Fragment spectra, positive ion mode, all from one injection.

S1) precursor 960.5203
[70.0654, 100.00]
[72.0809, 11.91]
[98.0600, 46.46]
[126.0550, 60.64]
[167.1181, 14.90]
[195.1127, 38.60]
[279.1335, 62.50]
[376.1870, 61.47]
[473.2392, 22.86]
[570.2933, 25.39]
Ion formula probably C49H70N9O11+. Estimated probability 0.58. Elutes at 2.8 min.
Fragment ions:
  279.1335 = C14H19N2O4+
  195.1127 = C10H15N2O2+
  167.1181 = C9H15N2O+
  126.0550 = C6H8NO2+
  98.0600 = C5H8NO+
  72.0809 = C4H10N+
  70.0654 = C4H8N+

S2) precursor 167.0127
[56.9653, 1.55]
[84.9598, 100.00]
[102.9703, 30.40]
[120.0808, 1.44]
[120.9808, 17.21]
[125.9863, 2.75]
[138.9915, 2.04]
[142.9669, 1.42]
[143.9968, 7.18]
Likely inorganic or metal-containing ion. Estimated probability 0.80. Elutes at 2.9 min.

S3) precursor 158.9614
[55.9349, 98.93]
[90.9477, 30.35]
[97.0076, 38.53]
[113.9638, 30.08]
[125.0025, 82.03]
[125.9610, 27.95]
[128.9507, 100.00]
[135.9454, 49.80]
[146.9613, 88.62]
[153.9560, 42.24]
Likely inorganic or metal-containing ion. Estimated probability 0.80. Elutes at 2.9 min.

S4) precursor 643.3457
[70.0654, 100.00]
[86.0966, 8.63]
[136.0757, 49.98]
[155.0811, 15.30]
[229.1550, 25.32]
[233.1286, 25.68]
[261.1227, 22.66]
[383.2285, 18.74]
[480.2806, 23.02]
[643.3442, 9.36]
Ion formula probably C32H47N6O8+. This scan alone may not settle the call. Estimated probability 0.71. Elutes at 2.9 min.
Structure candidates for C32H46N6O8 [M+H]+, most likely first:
  CCC(C)C(NC(=O)C1CCCN1C(=O)CNC(=O)C1CCCN1C(=O)C1CCCN1C(=O)C(N)Cc1ccc(O)cc1)C(=O)O (in silico): 0.06
  CC(C)CC(NC(=O)C1CCCN1C(=O)CNC(=O)C1CCCN1C(=O)C1CCCN1C(=O)C(N)Cc1ccc(O)cc1)C(=O)O (in silico): 0.05
  other: 0.89
Fragment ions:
  643.3442 = C32H47N6O8+ (precursor)
  480.2806 = C23H38N5O6+ (C9H9NO2 lost)
  383.2285 = C18H31N4O5+
  261.1227 = C14H17N2O3+
  233.1286 = C13H17N2O2+
  229.1550 = C11H21N2O3+
  155.0811 = C7H11N2O2+
  136.0757 = C8H10NO+
  86.0966 = C5H12N+
  70.0654 = C4H8N+

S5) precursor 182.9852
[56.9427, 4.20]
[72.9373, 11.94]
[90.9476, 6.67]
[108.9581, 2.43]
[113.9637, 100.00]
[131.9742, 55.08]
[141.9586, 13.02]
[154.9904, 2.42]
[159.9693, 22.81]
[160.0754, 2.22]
Likely inorganic or metal-containing ion. Estimated probability 0.80. Elutes at 2.9 min.

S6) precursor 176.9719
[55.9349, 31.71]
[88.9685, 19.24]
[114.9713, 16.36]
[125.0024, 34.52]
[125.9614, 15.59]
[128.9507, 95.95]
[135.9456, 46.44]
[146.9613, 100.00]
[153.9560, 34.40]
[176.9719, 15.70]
Likely inorganic or metal-containing ion. Estimated probability 0.80. Elutes at 2.9 min.

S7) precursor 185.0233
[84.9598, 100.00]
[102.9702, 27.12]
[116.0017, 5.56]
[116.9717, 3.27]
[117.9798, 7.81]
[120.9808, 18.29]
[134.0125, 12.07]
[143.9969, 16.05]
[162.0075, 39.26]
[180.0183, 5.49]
Probably not a sample metabolite as such: calcium adduct ion, CaC5H9N2O3+. Estimated probability 0.93. Elutes at 2.9 min.

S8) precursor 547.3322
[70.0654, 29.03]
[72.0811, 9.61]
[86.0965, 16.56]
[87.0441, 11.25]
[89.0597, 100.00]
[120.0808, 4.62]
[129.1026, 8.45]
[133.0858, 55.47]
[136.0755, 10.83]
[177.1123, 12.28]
By mass alone: 136.0755 C8H10NO+, 133.0858 C6H13O3+, 129.1026 C6H13N2O+, 89.0597 C4H9O2+, 87.0441 C4H7O2+, 86.0965 C5H12N+, 72.0811 C4H10N+, 70.0654 C4H8N+. Commonly read as 133.0858 (polyethylene glycol unit), 89.0597 (polyethylene glycol unit), 86.0965 (leucine or isoleucine immonium), though other structures fit. Elutes at 3.0 min.

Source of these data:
Organism: Homo sapiens
Instrument: Q Exactive
Study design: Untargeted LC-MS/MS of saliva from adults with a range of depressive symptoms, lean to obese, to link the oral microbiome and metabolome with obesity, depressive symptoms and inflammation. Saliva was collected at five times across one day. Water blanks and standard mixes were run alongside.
Material: saliva
Extract: 80% methanol
Time: waking
Project: SEED - Saliva Dataset
